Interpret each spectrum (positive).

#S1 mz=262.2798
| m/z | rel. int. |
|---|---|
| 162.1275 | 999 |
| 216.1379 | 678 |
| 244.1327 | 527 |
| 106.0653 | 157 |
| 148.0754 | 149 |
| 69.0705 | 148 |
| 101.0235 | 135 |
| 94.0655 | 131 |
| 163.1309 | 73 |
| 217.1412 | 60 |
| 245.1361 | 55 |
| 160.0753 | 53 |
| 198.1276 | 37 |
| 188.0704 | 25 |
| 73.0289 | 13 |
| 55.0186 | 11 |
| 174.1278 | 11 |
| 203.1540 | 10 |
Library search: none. Formula: undetermined. RT 698 s.

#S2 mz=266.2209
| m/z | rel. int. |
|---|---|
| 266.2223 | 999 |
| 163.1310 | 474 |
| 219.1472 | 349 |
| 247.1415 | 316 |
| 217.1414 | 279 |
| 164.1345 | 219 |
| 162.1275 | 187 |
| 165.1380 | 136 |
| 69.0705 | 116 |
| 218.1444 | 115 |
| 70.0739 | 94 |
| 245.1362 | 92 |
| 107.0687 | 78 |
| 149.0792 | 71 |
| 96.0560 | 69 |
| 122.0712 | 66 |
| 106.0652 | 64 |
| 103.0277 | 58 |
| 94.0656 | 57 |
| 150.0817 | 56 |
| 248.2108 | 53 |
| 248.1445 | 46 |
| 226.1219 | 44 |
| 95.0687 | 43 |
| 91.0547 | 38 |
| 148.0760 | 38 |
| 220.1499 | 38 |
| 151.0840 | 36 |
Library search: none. Formula: undetermined. Neutral losses: H2O to 248.2108. By mass alone: 165.1380 C10H17N2+, 162.1275 C11H16N+, 106.0652 C7H8N+, 69.0705 C5H9+. RT 697 s.

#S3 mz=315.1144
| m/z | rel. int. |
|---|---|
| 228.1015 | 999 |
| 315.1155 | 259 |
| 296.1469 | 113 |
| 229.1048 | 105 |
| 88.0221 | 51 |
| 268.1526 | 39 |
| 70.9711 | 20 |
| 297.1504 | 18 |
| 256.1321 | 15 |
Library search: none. Candidate ion formulas, none certain: C17H19N2O2S+ (score 0.12, explains 67%). RT 697 s.

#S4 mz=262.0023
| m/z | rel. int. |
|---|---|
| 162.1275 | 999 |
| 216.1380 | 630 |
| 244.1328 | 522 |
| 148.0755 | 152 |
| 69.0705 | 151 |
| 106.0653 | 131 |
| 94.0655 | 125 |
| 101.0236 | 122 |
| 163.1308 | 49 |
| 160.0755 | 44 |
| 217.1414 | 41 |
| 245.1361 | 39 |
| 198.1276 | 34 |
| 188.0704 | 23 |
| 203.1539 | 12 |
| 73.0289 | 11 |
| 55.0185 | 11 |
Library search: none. Formula: undetermined. By mass alone: 106.0653 C7H8N+, 101.0236 C4H5O3+, 94.0655 C6H8N+. RT 697 s.

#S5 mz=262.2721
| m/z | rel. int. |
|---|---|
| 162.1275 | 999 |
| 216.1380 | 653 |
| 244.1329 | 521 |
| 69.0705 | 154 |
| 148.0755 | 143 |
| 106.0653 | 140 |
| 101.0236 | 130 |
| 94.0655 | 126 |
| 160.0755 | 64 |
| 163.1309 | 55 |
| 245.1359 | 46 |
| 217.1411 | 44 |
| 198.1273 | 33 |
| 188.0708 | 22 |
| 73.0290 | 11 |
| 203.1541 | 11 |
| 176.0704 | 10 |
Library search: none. Formula: undetermined. RT 698 s.

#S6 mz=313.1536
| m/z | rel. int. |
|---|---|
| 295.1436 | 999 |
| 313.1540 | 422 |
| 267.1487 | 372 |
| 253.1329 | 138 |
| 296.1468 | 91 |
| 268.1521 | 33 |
Main product ions: 295.1436 C18H19N2O2+, 267.1487 C17H19N2O+, 253.1329 C16H17N2O+. C18H21N2O3+; most likely C18H20N2O3 as [M+H]+. No structure assigned. RT 698 s.

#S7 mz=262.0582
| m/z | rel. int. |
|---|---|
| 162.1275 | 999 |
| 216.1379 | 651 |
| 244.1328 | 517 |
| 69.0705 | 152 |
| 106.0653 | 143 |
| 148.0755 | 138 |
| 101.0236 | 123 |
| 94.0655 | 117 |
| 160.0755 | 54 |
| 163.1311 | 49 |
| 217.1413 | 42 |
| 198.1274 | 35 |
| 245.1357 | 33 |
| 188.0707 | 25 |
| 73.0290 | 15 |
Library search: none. Formula: undetermined. By mass alone: 106.0653 C7H8N+, 101.0236 C4H5O3+, 94.0655 C6H8N+, 69.0705 C5H9+. RT 697 s.

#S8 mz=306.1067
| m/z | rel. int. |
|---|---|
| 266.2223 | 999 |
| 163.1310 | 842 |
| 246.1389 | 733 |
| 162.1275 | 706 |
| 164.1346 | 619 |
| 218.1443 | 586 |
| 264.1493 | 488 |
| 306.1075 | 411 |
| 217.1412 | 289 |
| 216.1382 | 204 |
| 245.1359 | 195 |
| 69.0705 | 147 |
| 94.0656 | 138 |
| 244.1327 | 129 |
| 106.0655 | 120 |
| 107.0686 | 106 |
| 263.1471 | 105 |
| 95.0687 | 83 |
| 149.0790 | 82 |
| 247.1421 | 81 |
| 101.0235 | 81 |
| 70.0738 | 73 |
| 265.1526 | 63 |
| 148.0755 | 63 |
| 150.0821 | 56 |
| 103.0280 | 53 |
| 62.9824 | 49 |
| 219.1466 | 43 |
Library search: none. Formula: undetermined. By mass alone: 106.0655 C7H8N+, 101.0235 C4H5O3+, 94.0656 C6H8N+, 69.0705 C5H9+. RT 697 s.

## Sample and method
Listed for the study as a whole: Maribacter ulvicola strain DSM 15366, Algoriphagus sp. PR1, Zobellia uliginosa, Labrenzia sp. 011
Study design: Marine bacteria were cultured in marine broth and extracted by solid-phase extraction with stepwise methanol elution (20, 50, 100%). The data are for metabolite profiling of the extracts, with no defined comparison.
Preparation in this study: Cultures in marine broth; SPE extraction eluted with 20, 50 and 100% methanol; analysed by high-resolution ESI LC-MS/MS.
Sample metadata: medium: marine broth; extract: SPE with methanol steps (20, 50, 100%)
Project: SPE extracts of four marine bacteria cultured in marine broth
